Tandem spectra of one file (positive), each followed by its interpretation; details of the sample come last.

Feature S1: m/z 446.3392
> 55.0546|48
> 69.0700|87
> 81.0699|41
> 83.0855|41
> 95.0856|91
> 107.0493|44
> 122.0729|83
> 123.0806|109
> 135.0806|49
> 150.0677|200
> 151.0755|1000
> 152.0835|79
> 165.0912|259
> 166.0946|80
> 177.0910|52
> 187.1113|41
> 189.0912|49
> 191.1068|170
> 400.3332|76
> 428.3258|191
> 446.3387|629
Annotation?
Small ions: 123.0806 C8H11O+, 95.0856 C7H11+, 69.0700 C5H9+. Candidate ion formulas, none certain: C24H49NO4P+ 0.50; C26H44N3O3+ 0.49. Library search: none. Elutes at 8.9 min.

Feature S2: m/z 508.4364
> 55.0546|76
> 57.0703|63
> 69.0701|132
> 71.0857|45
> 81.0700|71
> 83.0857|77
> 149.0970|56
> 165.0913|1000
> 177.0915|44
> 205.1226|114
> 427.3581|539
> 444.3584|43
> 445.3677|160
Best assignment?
Likely formula C31H54O4 ([M+NH4]+, ion C31H58NO4+). Likely class: Prenol lipids. Elutes at 9.0 min.
Peak formulas, by exact mass: m/z 445.3677 C29H49O3+ loss of C2H9NO | m/z 427.3581 C29H47O2+ loss of C2H11NO2 | m/z 205.1226 C13H17O2+ | m/z 177.0915 C11H13O2+ | m/z 165.0913 C10H13O2+ | m/z 83.0857 C6H11+ | m/z 81.0700 C6H9+ | m/z 71.0857 C5H11+ | m/z 69.0701 C5H9+ | m/z 57.0703 C4H9+ | m/z 55.0546 C4H7+

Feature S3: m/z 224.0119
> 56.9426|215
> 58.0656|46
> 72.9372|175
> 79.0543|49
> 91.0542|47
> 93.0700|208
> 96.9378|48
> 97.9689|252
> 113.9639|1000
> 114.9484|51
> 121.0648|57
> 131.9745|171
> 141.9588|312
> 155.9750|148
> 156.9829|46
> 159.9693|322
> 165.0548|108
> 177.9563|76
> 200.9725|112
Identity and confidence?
Likely inorganic or metal-containing ion. Elutes at 9.0 min.

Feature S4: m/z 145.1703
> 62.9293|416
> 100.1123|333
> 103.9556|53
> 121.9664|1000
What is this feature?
Likely formula C8H20N2 ([M+H]+, ion C8H21N2+). Some main peaks are unassigned, so the spectrum may be mixed. Elutes at 9.0 min.

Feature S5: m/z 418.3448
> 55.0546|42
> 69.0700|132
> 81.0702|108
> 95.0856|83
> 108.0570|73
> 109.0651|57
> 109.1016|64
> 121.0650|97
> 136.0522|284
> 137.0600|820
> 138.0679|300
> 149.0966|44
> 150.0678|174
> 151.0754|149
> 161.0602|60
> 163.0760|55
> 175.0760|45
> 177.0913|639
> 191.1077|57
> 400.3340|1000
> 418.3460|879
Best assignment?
Losses from the precursor: H2O to 400.3340. Small ions: 121.0650 C8H9O+, 109.1016 C8H13+, 109.0651 C7H9O+, 95.0856 C7H11+, 81.0702 C6H9+, 69.0700 C5H9+. Candidate ion formulas, none certain: C24H49ClNO2+ 0.16. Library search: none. Elutes at 9.0 min.

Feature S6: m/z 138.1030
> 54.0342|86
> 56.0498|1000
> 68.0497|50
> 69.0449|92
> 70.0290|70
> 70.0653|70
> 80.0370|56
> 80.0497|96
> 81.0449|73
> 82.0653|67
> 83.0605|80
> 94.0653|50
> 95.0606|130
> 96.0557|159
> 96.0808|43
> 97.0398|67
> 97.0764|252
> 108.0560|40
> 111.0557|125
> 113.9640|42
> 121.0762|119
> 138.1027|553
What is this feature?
Likely formula C7H11N3 ([M+H]+, ion C7H12N3+). Elutes at 9.0 min.
Peak formulas, by exact mass: m/z 138.1027 precursor | m/z 121.0762 C7H9N2+ loss of NH3 | m/z 108.0560 C5H6N3+ loss of C2H6 | m/z 97.0764 C5H9N2+ loss of C2H3N | m/z 96.0808 C6H10N+ loss of CH2N2 | m/z 96.0557 C4H6N3+ loss of C3H6 | m/z 95.0606 C5H7N2+ loss of C2H5N | m/z 94.0653 C6H8N+ loss of CH4N2 | m/z 83.0605 C4H7N2+ loss of C3H5N | m/z 82.0653 C5H8N+ loss of C2H4N2 | m/z 81.0449 C4H5N2+ loss of C3H7N | m/z 80.0497 C5H6N+ loss of C2H6N2 | m/z 70.0653 C4H8N+ loss of C3H4N2 | m/z 69.0449 C3H5N2+ loss of C4H7N | m/z 68.0497 C4H6N+ loss of C3H6N2 | m/z 56.0498 C3H6N+ loss of C4H6N2 | m/z 54.0342 C3H4N+ loss of C4H8N2

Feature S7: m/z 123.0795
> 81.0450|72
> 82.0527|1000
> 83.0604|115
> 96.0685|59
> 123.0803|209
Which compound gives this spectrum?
Small ions: 83.0604 C4H7N2+, 81.0450 C4H5N2+. Formula: undetermined. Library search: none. Elutes at 9.1 min.

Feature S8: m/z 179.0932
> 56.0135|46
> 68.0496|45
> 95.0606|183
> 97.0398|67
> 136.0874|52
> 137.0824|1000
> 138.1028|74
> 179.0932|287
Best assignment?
Likely formula C8H10N4O ([M+H]+, ion C8H11N4O+). Elutes at 9.1 min.
Peak formulas, by exact mass: m/z 179.0932 precursor | m/z 137.0824 C6H9N4+ loss of C2H2O | m/z 136.0874 C7H10N3+ loss of HNCO | m/z 97.0398 C4H5N2O+ loss of C4H6N2 | m/z 95.0606 C5H7N2+ loss of C3H4N2O | m/z 68.0496 C4H6N+ | m/z 56.0135 C2H2NO+

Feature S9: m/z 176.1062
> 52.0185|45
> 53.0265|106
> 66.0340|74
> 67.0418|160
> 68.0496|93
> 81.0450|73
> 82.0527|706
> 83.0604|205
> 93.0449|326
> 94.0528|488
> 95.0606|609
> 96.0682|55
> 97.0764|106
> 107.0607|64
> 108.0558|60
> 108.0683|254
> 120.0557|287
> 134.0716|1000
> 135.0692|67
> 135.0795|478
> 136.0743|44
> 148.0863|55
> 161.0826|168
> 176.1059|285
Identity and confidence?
Best ion formula, uncertain: C11H14NO+. This scan alone may not settle the call. Elutes at 9.1 min.

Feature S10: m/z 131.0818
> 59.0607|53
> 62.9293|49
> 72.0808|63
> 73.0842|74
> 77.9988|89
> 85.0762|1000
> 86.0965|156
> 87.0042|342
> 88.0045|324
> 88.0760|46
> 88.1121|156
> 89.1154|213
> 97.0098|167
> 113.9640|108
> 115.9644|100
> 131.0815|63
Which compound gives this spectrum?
Likely formula C5H10N2O2 ([M+H]+, ion C5H11N2O2+). Elutes at 9.1 min.

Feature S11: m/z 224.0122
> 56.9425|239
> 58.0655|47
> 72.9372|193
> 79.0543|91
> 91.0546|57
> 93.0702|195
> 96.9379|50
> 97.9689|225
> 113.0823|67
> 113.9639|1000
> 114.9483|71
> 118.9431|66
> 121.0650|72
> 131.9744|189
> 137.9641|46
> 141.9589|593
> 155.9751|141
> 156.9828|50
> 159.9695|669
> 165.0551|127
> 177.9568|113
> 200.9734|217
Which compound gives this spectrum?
Likely inorganic or metal-containing ion. Elutes at 9.1 min.

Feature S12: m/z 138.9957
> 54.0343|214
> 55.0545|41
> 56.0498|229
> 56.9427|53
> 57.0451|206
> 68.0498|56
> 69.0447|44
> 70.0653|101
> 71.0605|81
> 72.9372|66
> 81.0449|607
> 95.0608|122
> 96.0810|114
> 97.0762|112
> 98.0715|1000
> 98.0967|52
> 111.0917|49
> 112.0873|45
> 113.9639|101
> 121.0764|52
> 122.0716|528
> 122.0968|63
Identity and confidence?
Probably not a sample metabolite as such: iron adduct ion, FeC4H7N2+. This scan alone may not settle the call. Elutes at 9.1 min.

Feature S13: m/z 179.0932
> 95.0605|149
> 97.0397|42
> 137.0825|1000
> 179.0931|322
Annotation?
Likely formula C8H10N4O ([M+H]+, ion C8H11N4O+). Elutes at 9.1 min.
Peak formulas, by exact mass: m/z 179.0931 precursor | m/z 137.0825 C6H9N4+ loss of C2H2O | m/z 97.0397 C4H5N2O+ loss of C4H6N2 | m/z 95.0605 C5H7N2+ loss of C3H4N2O

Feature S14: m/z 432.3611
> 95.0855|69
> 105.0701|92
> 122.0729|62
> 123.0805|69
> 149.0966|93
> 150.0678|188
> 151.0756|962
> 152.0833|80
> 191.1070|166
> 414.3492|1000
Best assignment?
Losses from the precursor: H2O to 414.3492. Candidate ion formulas, none certain: C24H51NO3P+ 0.59; C25H51ClNO2+ 0.33. The first would be C24H50NO3P as [M+H]+. If C24H51NO3P+: fragments: 105.0701 C8H9+, 95.0855 C7H11+. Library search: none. Elutes at 9.1 min.

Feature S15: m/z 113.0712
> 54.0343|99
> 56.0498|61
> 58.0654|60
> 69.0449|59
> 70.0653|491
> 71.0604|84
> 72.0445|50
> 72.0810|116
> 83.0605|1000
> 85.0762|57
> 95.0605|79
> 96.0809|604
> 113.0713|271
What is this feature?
Likely formula C5H8N2O ([M+H]+, ion C5H9N2O+). Elutes at 9.2 min.
Peak formulas, by exact mass: m/z 113.0713 precursor | m/z 95.0605 C5H7N2+ loss of H2O | m/z 85.0762 C4H9N2+ loss of CO | m/z 83.0605 C4H7N2+ loss of CH2O | m/z 72.0445 C3H6NO+ loss of C2H3N | m/z 71.0604 C3H7N2+ loss of C2H2O | m/z 70.0653 C4H8N+ loss of HNCO | m/z 69.0449 C3H5N2+ loss of C2H4O | m/z 58.0654 C3H8N+ loss of C2HNO | m/z 56.0498 C3H6N+ loss of C2H3NO | m/z 54.0343 C3H4N+ loss of C2H5NO

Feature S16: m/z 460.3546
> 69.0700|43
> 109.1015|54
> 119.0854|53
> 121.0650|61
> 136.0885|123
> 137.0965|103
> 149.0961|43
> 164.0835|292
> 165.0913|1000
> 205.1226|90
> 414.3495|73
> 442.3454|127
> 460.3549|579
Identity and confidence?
Candidate ion formulas, none certain: C25H51NO4P+ 0.72; C27H46N3O3+ 0.25. The first would be C25H50NO4P as [M+H]+. If C25H51NO4P+: assigned ions: 442.3454 C25H49NO3P+, 149.0961 C10H13O+, 137.0965 C9H13O+, 121.0650 C8H9O+, 119.0854 C9H11+, 109.1015 C8H13+, 69.0700 C5H9+. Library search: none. Elutes at 9.2 min.

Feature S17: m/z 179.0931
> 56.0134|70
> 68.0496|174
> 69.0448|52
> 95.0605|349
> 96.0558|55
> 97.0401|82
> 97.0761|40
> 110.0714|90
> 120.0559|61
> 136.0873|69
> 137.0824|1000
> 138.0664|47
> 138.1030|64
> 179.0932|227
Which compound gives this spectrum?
Likely formula C8H10N4O ([M+H]+, ion C8H11N4O+). Elutes at 9.2 min.
Peak formulas, by exact mass: m/z 179.0932 precursor | m/z 138.0664 C6H8N3O+ loss of C2H3N | m/z 137.0824 C6H9N4+ loss of C2H2O | m/z 136.0873 C7H10N3+ loss of HNCO | m/z 120.0559 C6H6N3+ loss of C2H5NO | m/z 110.0714 C5H8N3+ loss of C3H3NO | m/z 97.0761 C5H9N2+ loss of C3H2N2O | m/z 97.0401 C4H5N2O+ loss of C4H6N2 | m/z 96.0558 C4H6N3+ loss of C4H5NO | m/z 95.0605 C5H7N2+ loss of C3H4N2O | m/z 69.0448 C3H5N2+ | m/z 68.0496 C4H6N+ | m/z 56.0134 C2H2NO+

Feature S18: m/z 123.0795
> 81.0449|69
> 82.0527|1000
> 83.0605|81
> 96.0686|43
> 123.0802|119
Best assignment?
Small ions: 83.0605 C4H7N2+, 81.0449 C4H5N2+. Formula: undetermined. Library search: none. Elutes at 9.2 min.

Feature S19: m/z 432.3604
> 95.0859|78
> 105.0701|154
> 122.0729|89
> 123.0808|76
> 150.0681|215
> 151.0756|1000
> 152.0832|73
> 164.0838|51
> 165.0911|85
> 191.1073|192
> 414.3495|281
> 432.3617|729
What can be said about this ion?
Losses from the precursor: H2O to 414.3495. Small ions: 123.0808 C8H11O+, 105.0701 C8H9+, 95.0859 C7H11+. Candidate ion formulas, none certain: C26H46N3O2+ 0.50. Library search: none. Elutes at 9.2 min.

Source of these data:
Organism: Mus musculus
Mass spectrometer: Q Exactive
Study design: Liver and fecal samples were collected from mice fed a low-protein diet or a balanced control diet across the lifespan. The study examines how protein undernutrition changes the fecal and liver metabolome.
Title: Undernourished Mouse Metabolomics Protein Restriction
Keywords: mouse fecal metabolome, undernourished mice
